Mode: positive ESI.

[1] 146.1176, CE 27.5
100.0761 / 100 = C5H10NO+; 82.0658 / 61 = C5H8N+; 87.0446 / 28 = C4H7O2+; 91.0548 / 23; 123.9646 / 21; 119.0494 / 12; 64.9280 / 11; 105.0452 / 11; 120.0558 / 8; 119.0606 / 8; 106.0403 / 5; 79.0295 / 5; 105.0703 / 4; 107.0482 / 4; 119.0858 / 4; 93.0452 / 3; 106.0528 / 3; 62.9296 / 3; 117.0696 / 3; 101.0789 / 3; 111.0794 / 3; 65.0395 / 3; 103.0551 / 3; 138.0658 / 3; 78.0347 / 2; 60.0565 / 2; 118.0655 / 2; 92.0501 / 2; 95.0496 / 2; 107.0053 / 2
Call: Ion formula probably C7H16NO2+. The call may need more than this one scan.
Chance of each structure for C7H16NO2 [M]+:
- Acetylcholine, CC(=O)OCC[N+](C)(C)C 0.52
- something else 0.48

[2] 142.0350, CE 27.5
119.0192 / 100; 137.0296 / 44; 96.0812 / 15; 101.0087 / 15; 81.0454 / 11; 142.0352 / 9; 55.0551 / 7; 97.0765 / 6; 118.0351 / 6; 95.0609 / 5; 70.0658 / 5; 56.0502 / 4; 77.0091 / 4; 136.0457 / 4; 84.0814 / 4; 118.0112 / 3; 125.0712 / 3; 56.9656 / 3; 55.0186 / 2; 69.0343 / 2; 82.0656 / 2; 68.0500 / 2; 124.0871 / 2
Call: Not annotated.

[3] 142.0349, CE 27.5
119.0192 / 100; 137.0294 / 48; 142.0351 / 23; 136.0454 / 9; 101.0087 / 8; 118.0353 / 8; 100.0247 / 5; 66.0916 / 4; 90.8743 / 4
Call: Likely magnesium adduct ion: MgC4H8NO3+.

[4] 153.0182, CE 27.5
153.0184 / 100 = precursor; 79.0185 / 62 = C5H3O+; 143.0339 / 52; 125.0235 / 25 = C6H5O3+; 107.0132 / 17; 111.0444 / 15; 97.0289 / 11 = C5H5O2+; 65.0394 / 9 = C5H5+; 139.0389 / 7; 51.0238 / 6 = C4H3+; 69.0343 / 4 = C4H5O+; 125.0598 / 4; 93.0340 / 4; 70.9426 / 3; 97.0655 / 3; 123.0080 / 3; 69.0706 / 2; 93.0703 / 2; 50.0159 / 2; 67.0551 / 2; 79.0549 / 2; 80.0218 / 2; 107.0859 / 2; 110.0364 / 2; 129.9792 / 2; 55.0187 / 2; 83.0497 / 2; 138.0313 / 1; 55.0551 / 1; 95.0497 / 1; 95.0860 / 1; 144.0375 / 1
Call: Likely Gallic acid, O=C(O)c1cc(O)c(O)c(O)c1 (C7H6O5, [M+H-H2O]+). Class: Benzene and substituted derivatives.
Chance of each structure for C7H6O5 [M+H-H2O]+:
- Gallic acid, O=C(O)c1cc(O)c(O)c(O)c1 0.78
- something else 0.22

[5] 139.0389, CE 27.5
139.0390 / 100 = precursor; 134.9966 / 37; 65.0394 / 32 = C5H5+; 116.9862 / 27; 53.0031 / 23 = C3HO+; 98.9758 / 19; 121.0287 / 18 = C7H5O2+; 111.0444 / 18 = C6H7O2+; 56.9657 / 17; 69.0343 / 6 = C4H5O+; 98.0718 / 4; 83.0498 / 4 = C5H7O+; 93.0341 / 4 = C6H5O+; 98.9846 / 3; 123.0550 / 3; 71.9527 / 2; 122.0713 / 2; 68.9979 / 2 = C3HO2+; 97.0653 / 2; 55.0188 / 2 = C3H3O+; 55.0553 / 2; 93.0708 / 2; 121.1014 / 2; 57.9356 / 1; 99.0557 / 1; 67.0549 / 1; 56.0503 / 1; 71.0611 / 1; 79.0548 / 1; 95.0496 / 1; 105.0701 / 1; 54.0347 / 1; 71.0334 / 1; 81.0454 / 1; 95.0859 / 1; 81.0706 / 1
Call: Ion formula probably C7H7O3+. The call may need more than this one scan.
Chance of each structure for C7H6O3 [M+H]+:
- 3,6-dihydroxycyclohepta-2,4,6-trien-1-one, O=c1cc(O)ccc(O)c1 0.04
- 2-ethenyl-3-hydroxypyran-4-one, C=Cc1occc(=O)c1O 0.03
- Cc1occc(=O)c1C=O (in silico) 0.03
- something else 0.90

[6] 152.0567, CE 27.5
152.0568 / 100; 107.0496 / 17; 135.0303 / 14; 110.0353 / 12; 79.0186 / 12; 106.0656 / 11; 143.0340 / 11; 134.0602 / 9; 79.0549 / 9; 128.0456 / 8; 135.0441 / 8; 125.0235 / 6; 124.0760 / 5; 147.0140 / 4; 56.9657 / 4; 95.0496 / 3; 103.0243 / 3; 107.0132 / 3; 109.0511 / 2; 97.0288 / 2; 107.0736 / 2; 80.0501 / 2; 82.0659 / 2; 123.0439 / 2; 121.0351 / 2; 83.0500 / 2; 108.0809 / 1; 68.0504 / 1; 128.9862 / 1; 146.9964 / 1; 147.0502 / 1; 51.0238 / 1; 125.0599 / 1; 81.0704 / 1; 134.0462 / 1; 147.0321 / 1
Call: Ion formula probably C5H6N5O+.

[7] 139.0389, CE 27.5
139.0390 / 100 = precursor; 111.0444 / 38 = C6H7O2+; 65.0394 / 23 = C5H5+; 68.9979 / 15 = C3HO2+; 116.9861 / 12; 134.9966 / 12; 93.0341 / 12 = C6H5O+; 98.9758 / 10; 83.0498 / 9 = C5H7O+; 55.0187 / 8 = C3H3O+; 67.0186 / 7 = C4H3O+; 67.0551 / 6 = C5H7+; 69.0343 / 6 = C4H5O+; 56.9656 / 6; 55.0550 / 4 = C4H7+; 95.0496 / 4 = C6H7O+; 98.0718 / 4; 53.0394 / 3 = C4H5+; 97.0286 / 3 = C5H5O2+; 121.0286 / 3 = C7H5O2+; 123.0556 / 3; 122.0717 / 2; 56.0502 / 2; 71.0135 / 2 = C3H3O2+; 83.0609 / 2; 54.0346 / 2; 98.9847 / 2; 53.0030 / 1; 71.0610 / 1; 112.0870 / 1; 95.0608 / 1; 97.0645 / 1; 99.0084 / 1; 81.0454 / 1; 91.0546 / 1; 93.0704 / 1
Call: C7H7O3+; most likely C7H6O3 as [M+H]+. No structure assigned.
Chance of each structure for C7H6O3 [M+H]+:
- 3,6-dihydroxycyclohepta-2,4,6-trien-1-one, O=c1cc(O)ccc(O)c1 0.28
- 2-hydroxy-5-methylcyclohexa-2,5-diene-1,4-dione, CC1=CC(=O)C(O)=CC1=O 0.09
- something else 0.63

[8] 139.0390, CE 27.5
139.0390 / 100 = precursor; 111.0445 / 39 = C6H7O2+; 65.0394 / 34 = C5H5+; 93.0341 / 13 = C6H5O+; 69.0343 / 12 = C4H5O+; 116.9862 / 12; 68.9980 / 12 = C3HO2+; 98.9758 / 11; 83.0497 / 11 = C5H7O+; 134.9967 / 11; 121.0287 / 8 = C7H5O2+; 53.0031 / 8 = C3HO+; 55.0187 / 7 = C3H3O+; 67.0550 / 7 = C5H7+; 98.0718 / 7; 56.9656 / 6; 55.0551 / 5 = C4H7+; 67.0186 / 5 = C4H3O+; 53.0395 / 5 = C4H5+; 122.0717 / 4; 56.0503 / 4; 95.0497 / 4 = C6H7O+; 123.0554 / 3; 97.0290 / 3 = C5H5O2+; 71.0135 / 3 = C3H3O2+; 98.9846 / 3; 70.8789 / 3; 97.0649 / 3; 93.0705 / 2; 96.0563 / 2; 69.0706 / 2; 116.9727 / 2; 71.0613 / 2; 95.0605 / 2; 81.0454 / 2; 99.0558 / 2
Call: Ion formula probably C7H7O3+. The call may need more than this one scan.
Chance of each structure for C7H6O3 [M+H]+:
- 3,6-dihydroxycyclohepta-2,4,6-trien-1-one, O=c1cc(O)ccc(O)c1 0.20
- 2-hydroxy-5-methylcyclohexa-2,5-diene-1,4-dione, CC1=CC(=O)C(O)=CC1=O 0.06
- something else 0.74

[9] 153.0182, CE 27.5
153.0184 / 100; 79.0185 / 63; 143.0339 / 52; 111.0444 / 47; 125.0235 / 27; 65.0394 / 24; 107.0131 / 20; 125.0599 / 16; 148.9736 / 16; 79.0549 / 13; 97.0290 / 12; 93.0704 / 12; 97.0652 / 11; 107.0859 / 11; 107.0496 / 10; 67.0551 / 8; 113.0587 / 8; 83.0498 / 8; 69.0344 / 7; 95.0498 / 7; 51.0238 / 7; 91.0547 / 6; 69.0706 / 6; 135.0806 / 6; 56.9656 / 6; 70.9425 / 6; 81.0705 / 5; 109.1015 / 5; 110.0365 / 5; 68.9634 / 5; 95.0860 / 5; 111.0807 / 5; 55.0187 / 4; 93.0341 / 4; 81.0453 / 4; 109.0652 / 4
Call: Ion formula probably C7H5O4+. The call may need more than this one scan.

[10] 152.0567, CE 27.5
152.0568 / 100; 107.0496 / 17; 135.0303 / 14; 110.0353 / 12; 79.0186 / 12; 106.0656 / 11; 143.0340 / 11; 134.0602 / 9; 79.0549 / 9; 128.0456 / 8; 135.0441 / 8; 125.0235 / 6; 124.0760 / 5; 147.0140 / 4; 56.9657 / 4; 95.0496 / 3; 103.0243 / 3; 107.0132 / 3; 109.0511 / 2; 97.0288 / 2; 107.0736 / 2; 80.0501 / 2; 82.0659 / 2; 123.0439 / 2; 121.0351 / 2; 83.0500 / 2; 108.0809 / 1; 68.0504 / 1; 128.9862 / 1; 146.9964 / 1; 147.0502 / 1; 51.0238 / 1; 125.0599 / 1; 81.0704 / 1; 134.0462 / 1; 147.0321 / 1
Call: Ion formula probably C5H6N5O+.

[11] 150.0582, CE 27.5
145.0346 / 100; 56.0504 / 98 = C3H6N+; 61.0115 / 66 = C2H5S+; 133.0336 / 57; 104.0533 / 50 = C4H10NS+; 115.0243 / 35; 100.0248 / 19; 102.0555 / 18 = C4H8NO2+; 118.0352 / 18; 81.0342 / 17 = C5H5O+; 57.0344 / 14 = C3H5O+; 87.0269 / 12 = C4H7S+; 119.0192 / 12; 141.0271 / 12; 85.0290 / 10 = C4H5O2+; 131.0191 / 10; 74.0608 / 9 = C3H8NO+; 118.0114 / 9; 127.0240 / 8; 74.0244 / 7 = C2H4NO2+; 109.0286 / 7; 69.0344 / 7 = C4H5O+; 71.0499 / 6 = C4H7O+; 105.0039 / 6; 142.0361 / 6; 150.0553 / 6; 123.0447 / 5; 86.0369 / 5; 68.0503 / 5 = C4H6N+; 84.0450 / 5 = C4H6NO+; 86.0607 / 5 = C4H8NO+; 128.0189 / 4; 87.0447 / 4 = C4H7O2+; 77.0091 / 4; 100.0525 / 4; 146.0296 / 4
Call: C5H12NO2S+; most likely C5H11NO2S as [M+H]+. No structure assigned.
Chance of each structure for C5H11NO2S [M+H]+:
- Methionine, CSCCC(N)C(=O)O 0.26
- something else 0.74

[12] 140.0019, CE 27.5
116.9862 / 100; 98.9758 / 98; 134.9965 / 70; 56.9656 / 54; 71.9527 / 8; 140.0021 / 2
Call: Likely inorganic or metal-containing ion.

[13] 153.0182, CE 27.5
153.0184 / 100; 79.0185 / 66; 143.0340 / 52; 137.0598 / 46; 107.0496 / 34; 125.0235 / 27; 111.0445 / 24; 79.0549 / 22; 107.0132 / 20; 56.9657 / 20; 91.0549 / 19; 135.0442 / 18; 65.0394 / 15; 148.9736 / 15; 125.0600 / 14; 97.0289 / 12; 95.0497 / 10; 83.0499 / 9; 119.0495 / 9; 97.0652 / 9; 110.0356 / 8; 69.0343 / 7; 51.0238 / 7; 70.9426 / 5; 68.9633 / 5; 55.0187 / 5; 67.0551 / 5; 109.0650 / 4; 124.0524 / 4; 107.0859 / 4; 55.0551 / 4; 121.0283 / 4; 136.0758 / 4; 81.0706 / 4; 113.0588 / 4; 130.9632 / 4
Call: Ion formula probably C7H5O4+. The call may need more than this one scan.

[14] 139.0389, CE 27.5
139.0390 / 100 = precursor; 111.0444 / 43 = C6H7O2+; 134.9966 / 20; 65.0394 / 18 = C5H5+; 116.9862 / 17; 98.9758 / 12; 83.0498 / 11 = C5H7O+; 68.9979 / 10 = C3HO2+; 56.9656 / 9; 55.0187 / 8 = C3H3O+; 93.0341 / 7 = C6H5O+; 69.0343 / 7 = C4H5O+; 55.0551 / 5 = C4H7+; 67.0551 / 3 = C5H7+; 97.0289 / 3 = C5H5O2+; 67.0187 / 3 = C4H3O+; 93.0704 / 2; 98.9846 / 2; 98.0718 / 2; 97.0651 / 2; 53.0394 / 2 = C4H5+; 71.9525 / 2; 95.0497 / 2 = C6H7O+; 123.0555 / 2; 71.0133 / 2; 95.0859 / 2; 122.0716 / 2; 69.0706 / 1; 112.0480 / 1; 57.9355 / 1; 121.0287 / 1; 79.0551 / 1; 121.1013 / 1; 53.0031 / 1; 59.0499 / 1
Call: C7H7O3+; most likely C7H6O3 as [M+H]+. No structure assigned.
Chance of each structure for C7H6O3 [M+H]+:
- 3,6-dihydroxycyclohepta-2,4,6-trien-1-one, O=c1cc(O)ccc(O)c1 0.28
- 2-hydroxy-5-methylcyclohexa-2,5-diene-1,4-dione, CC1=CC(=O)C(O)=CC1=O 0.09
- something else 0.63

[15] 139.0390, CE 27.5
139.0391 / 100 = precursor; 111.0445 / 75 = C6H7O2+; 65.0394 / 65 = C5H5+; 134.9966 / 35; 121.0287 / 32 = C7H5O2+; 116.9862 / 30; 98.9759 / 24; 56.9657 / 17; 68.9979 / 16 = C3HO2+; 53.0031 / 14 = C3HO+; 83.0498 / 13 = C5H7O+; 93.0341 / 9 = C6H5O+; 69.0344 / 8 = C4H5O+; 55.0551 / 8 = C4H7+; 81.0343 / 7 = C5H5O+; 96.0210 / 7; 55.0187 / 7 = C3H3O+; 98.0718 / 7; 56.0503 / 7; 83.0610 / 6; 95.0497 / 6 = C6H7O+; 81.0454 / 6; 95.0609 / 5; 98.9846 / 5; 79.0186 / 5 = C5H3O+; 122.0715 / 5; 67.0552 / 5 = C5H7+; 97.0648 / 4; 123.0556 / 4; 93.0704 / 3; 134.0301 / 3; 54.0346 / 3; 96.0562 / 3; 112.0874 / 3; 68.0265 / 3; 68.0502 / 3
Call: C7H7O3+; most likely C7H6O3 as [M+H]+. No structure assigned.

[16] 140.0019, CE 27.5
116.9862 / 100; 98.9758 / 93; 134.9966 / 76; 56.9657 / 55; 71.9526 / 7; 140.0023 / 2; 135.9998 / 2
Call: Likely inorganic or metal-containing ion.

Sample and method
Study organism: Indigofera bungeana
Mass spectrometer: Q Exactive
Data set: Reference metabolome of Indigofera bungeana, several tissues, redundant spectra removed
